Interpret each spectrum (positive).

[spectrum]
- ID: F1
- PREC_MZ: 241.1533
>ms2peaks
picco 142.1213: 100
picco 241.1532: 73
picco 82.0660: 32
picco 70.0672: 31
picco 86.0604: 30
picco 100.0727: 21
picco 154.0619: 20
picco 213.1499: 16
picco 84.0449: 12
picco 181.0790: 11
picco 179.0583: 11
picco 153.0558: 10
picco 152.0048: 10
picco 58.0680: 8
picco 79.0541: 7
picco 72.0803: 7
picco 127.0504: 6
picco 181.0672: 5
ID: Small ions: 86.0604 C4H8NO+, 84.0449 C4H6NO+, 79.0541 C6H7+. Retention time: 10.7 min.

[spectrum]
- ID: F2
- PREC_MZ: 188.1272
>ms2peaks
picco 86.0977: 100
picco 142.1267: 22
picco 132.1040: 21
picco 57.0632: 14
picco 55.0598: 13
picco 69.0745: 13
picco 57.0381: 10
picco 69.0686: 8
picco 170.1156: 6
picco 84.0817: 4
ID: Best ion formula, uncertain: C9H18NO3+. The call may need more than this one scan. Retention time: 10.7 min.
Chance of each structure for C9H17NO3 [M+H]+: 0.12 4-methyl-2-(propanoylamino)pentanoic acid, CCC(=O)NC(CC(C)C)C(=O)O; 0.88 not listed

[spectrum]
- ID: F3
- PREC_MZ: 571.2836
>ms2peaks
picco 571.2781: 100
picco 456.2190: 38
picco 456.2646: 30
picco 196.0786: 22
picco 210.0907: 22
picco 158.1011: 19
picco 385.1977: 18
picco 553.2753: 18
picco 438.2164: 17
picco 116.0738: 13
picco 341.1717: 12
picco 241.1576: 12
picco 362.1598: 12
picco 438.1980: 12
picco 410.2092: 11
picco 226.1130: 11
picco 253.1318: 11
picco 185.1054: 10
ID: Ranked ion formulas (unconfirmed): C31H43N2O6S+ 0.27. Neutral losses: H2O to 553.2753. Retention time: 10.7 min.

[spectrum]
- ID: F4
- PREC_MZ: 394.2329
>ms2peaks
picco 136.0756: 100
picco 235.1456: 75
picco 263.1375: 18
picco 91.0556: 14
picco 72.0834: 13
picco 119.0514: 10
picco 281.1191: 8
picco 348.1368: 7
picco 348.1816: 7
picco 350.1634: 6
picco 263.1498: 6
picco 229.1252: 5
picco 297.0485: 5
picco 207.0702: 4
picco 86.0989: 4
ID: Likely formula C20H31N3O5 ([M+H]+, ion C20H32N3O5+). Retention time: 10.7 min.
Chance of each structure for C20H31N3O5 [M+H]+: 0.18 Tyr-Val-Leu, CC(C)CC(NC(=O)C(NC(=O)C(N)Cc1ccc(O)cc1)C(C)C)C(=O)O; 0.12 Tyr-Val-Ile, CCC(C)C(NC(=O)C(NC(=O)C(N)Cc1ccc(O)cc1)C(C)C)C(=O)O; 0.05 Val-Tyr-Leu, CC(C)CC(NC(=O)C(Cc1ccc(O)cc1)NC(=O)C(N)C(C)C)C(=O)O; 0.04 Val-Tyr-Ile, CCC(C)C(NC(=O)C(Cc1ccc(O)cc1)NC(=O)C(N)C(C)C)C(=O)O; 0.61 not listed

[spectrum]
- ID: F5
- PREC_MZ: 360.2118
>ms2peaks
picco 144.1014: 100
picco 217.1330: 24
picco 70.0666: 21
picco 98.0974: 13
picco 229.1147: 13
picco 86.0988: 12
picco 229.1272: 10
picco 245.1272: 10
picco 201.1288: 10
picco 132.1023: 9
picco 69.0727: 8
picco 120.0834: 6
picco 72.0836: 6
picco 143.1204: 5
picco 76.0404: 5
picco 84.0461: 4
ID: Best ion formula, uncertain: C16H30N3O6+. Possibly formed in the source. Retention time: 10.8 min.

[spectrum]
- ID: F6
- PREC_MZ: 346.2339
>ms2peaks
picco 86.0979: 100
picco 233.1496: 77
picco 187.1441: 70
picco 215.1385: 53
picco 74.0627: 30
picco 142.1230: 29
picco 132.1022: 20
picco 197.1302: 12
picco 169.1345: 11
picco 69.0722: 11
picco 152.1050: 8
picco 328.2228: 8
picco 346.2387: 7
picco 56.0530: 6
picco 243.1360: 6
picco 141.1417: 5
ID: The ion is C16H32N3O5+. Class: Polypeptides. Retention time: 10.7 min.

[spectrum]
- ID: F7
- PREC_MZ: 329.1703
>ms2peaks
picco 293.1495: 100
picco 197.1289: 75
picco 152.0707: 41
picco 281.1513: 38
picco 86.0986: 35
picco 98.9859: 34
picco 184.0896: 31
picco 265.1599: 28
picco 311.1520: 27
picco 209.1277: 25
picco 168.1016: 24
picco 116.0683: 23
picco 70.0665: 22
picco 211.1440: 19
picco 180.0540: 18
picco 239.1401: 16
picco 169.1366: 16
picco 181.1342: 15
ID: Ranked ion formulas (unconfirmed): C15H25N2O6+ 0.26. Neutral losses: 2 H2O to 293.1495, C5H8O4 to 197.1289. Retention time: 10.7 min.

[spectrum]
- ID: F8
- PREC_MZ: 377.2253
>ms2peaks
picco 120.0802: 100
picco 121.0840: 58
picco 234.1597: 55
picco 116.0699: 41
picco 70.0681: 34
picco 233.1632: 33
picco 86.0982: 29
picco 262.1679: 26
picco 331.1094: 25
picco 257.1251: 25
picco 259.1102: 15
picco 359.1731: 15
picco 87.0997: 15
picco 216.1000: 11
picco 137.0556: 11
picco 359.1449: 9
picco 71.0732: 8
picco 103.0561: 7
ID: Likely formula C20H29N3O4 ([M+H]+, ion C20H30N3O4+). The selected precursor is its M+1 isotope peak. Retention time: 10.7 min.

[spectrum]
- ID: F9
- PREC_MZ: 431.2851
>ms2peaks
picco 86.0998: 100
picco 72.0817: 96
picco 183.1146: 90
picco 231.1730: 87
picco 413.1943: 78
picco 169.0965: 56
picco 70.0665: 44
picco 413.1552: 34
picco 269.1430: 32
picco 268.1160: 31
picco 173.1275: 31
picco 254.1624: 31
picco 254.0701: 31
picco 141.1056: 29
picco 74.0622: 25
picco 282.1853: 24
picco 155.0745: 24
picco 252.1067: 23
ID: Small ions: 72.0817 C4H10N+. Retention time: 10.7 min.

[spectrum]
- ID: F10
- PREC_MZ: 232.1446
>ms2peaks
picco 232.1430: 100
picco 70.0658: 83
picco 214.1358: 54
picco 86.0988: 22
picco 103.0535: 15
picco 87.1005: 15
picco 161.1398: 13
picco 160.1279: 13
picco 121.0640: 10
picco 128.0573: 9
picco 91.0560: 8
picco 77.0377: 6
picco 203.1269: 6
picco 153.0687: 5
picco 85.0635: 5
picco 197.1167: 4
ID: Neutral losses: H2O to 214.1358. Small ions: 70.0658 C4H8N+. Commonly read as 70.0658 (proline immonium), though other structures fit. Retention time: 10.8 min.

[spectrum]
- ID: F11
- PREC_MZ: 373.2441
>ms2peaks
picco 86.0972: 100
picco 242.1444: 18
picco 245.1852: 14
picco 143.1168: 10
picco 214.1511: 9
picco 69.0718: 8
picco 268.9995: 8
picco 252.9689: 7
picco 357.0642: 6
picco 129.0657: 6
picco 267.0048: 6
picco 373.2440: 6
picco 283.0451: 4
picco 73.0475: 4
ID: Likely formula C17H32N4O5 ([M+H]+, ion C17H33N4O5+). Retention time: 10.7 min.
Chance of each structure for C17H32N4O5 [M+H]+: 0.05 Gln-Ile-Leu, CCC(C)C(NC(=O)C(N)CCC(N)=O)C(=O)NC(CC(C)C)C(=O)O; 0.05 Gln-Ile-Ile, CCC(C)C(NC(=O)C(NC(=O)C(N)CCC(N)=O)C(C)CC)C(=O)O; 0.03 Leu-Gln-Ile, CCC(C)C(NC(=O)C(CCC(N)=O)NC(=O)C(N)CC(C)C)C(=O)O; 0.87 not listed

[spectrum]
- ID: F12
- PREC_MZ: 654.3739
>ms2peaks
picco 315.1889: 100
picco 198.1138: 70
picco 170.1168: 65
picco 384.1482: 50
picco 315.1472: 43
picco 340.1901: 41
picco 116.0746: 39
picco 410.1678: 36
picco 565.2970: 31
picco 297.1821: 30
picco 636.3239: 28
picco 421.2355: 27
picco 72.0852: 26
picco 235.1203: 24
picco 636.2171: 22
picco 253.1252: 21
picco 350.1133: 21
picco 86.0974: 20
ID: Small ions: 86.0974 C5H12N+. Commonly read as 86.0974 (leucine or isoleucine immonium), though other structures fit. Retention time: 10.7 min.

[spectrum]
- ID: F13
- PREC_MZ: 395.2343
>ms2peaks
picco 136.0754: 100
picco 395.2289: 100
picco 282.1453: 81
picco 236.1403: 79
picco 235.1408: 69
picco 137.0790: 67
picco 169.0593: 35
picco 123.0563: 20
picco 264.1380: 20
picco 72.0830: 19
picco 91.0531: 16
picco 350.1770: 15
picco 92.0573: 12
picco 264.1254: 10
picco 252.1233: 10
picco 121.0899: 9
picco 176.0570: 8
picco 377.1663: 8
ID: Best ion formula, uncertain: C20H32N3O5+. The selected precursor is its M+1 isotope peak. Retention time: 10.7 min.

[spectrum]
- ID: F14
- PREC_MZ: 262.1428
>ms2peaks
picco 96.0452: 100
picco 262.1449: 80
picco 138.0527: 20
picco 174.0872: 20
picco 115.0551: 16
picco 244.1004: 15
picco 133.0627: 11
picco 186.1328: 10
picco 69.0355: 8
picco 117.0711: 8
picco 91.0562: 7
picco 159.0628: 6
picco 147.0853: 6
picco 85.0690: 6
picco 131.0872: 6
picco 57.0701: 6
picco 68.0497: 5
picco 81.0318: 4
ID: Likely formula C15H19NO3 ([M+H]+, ion C15H20NO3+). Retention time: 10.7 min.
Chance of each structure for C15H19NO3 [M+H]+: 0.16 4-[4-[(3-methyl-1,2-oxazol-5-yl)methoxy]phenyl]butan-2-ol, Cc1cc(COc2ccc(CCC(C)O)cc2)on1; 0.84 not listed

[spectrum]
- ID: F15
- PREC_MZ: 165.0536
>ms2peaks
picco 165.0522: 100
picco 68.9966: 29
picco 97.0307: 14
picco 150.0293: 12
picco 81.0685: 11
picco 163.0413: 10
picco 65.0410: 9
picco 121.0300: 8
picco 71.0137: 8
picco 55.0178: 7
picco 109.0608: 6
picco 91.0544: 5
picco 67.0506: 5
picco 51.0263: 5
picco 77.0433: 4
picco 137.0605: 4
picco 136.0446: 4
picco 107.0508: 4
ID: Neutral losses: C2H2O3 to 91.0544. Small ions: 91.0544 C7H7+, 71.0137 C3H3O2+, 55.0178 C3H3O+. Commonly read as 91.0544 (benzyl or tropylium), though other structures fit. Retention time: 10.7 min.

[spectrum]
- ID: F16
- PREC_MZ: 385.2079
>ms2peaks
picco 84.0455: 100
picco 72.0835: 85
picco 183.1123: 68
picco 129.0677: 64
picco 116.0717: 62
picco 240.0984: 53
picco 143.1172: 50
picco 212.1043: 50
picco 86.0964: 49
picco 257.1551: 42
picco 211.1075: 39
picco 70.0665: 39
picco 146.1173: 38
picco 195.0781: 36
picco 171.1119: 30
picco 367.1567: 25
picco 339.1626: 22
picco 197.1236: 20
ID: Small ions: 116.0717 C5H10NO2+, 86.0964 C5H12N+, 84.0455 C4H6NO+. Commonly read as 86.0964 (leucine or isoleucine immonium), 84.0455 (glutamate or glutamine fragment), though other structures fit. Retention time: 10.7 min.

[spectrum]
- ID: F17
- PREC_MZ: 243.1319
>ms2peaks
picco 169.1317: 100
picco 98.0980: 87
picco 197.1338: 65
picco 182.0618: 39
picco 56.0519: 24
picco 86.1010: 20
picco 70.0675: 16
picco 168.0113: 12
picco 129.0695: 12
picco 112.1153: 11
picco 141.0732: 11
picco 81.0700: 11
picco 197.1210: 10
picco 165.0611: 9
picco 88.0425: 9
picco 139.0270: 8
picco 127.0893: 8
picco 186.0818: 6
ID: Neutral losses: C2H2O3 to 169.1317. Retention time: 10.7 min.

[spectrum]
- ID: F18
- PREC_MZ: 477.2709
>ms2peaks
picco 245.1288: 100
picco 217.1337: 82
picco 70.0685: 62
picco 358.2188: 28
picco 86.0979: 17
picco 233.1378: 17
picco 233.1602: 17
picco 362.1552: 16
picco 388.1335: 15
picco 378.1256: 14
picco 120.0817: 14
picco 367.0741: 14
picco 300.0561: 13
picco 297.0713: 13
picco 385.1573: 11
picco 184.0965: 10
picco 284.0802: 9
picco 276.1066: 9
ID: Best ion formula, uncertain: C24H37N4O6+. Retention time: 10.7 min.

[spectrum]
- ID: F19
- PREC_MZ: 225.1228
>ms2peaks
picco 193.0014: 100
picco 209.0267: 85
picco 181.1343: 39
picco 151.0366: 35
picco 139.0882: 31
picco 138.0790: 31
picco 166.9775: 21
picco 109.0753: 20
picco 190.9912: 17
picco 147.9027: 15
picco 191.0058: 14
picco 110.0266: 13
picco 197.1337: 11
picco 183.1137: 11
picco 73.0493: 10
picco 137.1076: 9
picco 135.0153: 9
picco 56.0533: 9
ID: Best ion formula, uncertain: C11H17N2O3+. Much of the strong signal is not assigned to this ion. Retention time: 10.7 min.

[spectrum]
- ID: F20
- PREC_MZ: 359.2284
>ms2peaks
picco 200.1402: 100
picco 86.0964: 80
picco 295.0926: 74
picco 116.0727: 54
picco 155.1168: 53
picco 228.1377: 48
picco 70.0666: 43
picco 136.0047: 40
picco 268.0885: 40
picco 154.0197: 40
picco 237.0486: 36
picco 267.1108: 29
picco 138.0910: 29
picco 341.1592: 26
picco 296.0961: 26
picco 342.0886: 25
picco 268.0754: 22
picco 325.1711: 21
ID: Best ion formula, uncertain: C16H31N4O5+. Retention time: 10.7 min.

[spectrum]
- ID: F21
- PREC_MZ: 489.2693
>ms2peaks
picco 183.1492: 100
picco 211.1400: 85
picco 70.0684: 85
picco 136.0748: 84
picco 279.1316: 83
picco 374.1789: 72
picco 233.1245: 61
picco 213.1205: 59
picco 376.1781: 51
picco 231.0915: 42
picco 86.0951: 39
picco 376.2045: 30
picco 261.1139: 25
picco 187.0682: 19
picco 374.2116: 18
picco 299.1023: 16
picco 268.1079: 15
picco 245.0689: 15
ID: Unknown. Retention time: 10.7 min.

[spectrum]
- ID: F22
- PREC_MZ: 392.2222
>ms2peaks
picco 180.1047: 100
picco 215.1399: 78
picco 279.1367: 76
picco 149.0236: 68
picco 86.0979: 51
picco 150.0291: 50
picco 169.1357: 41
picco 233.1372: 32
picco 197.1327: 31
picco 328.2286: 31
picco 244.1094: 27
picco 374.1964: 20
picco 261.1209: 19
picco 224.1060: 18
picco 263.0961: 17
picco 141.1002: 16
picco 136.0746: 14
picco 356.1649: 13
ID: Likely formula C17H33N3O5S ([M+H]+, ion C17H34N3O5S+). Class: Polypeptides. Retention time: 10.8 min.

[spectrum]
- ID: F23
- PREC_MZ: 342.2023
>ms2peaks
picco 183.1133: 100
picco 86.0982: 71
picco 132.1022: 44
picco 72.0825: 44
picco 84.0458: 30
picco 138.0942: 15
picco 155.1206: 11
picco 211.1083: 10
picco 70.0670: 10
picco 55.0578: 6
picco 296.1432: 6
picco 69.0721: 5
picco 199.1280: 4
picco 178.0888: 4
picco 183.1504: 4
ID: Best ion formula, uncertain: C16H28N3O5+. This ion alone may not settle the call. Retention time: 10.8 min.

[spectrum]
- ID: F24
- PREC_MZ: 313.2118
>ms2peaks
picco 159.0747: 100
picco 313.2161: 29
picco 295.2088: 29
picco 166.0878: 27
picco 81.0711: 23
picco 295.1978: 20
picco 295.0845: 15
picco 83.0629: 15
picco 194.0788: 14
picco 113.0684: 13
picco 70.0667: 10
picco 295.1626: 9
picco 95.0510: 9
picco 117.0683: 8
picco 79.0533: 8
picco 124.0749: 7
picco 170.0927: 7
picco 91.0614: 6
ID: Likely formula C16H28N2O4 ([M+H]+, ion C16H29N2O4+). Retention time: 10.7 min.

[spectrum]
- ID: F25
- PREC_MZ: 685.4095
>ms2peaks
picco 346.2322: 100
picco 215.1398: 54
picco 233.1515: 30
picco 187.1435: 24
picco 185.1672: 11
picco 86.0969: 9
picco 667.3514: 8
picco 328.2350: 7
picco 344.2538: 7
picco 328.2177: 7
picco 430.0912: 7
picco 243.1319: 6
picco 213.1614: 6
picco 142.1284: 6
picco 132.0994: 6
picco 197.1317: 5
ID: [2M+Na]+ of C15H29N3O5; a weak lead is Ser-Ile-Leu, CCC(C)C(NC(=O)C(N)CO)C(=O)NC(CC(C)C)C(=O)O or something close to it. Class: Carboxylic acids and derivatives. This ion alone may not settle the call. Retention time: 10.7 min.

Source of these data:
Source given for the study: vinegar
Mass spectrometer: Agilent 5977B,  TripleTOF5600
Run details: material: commercial vinegar
Study: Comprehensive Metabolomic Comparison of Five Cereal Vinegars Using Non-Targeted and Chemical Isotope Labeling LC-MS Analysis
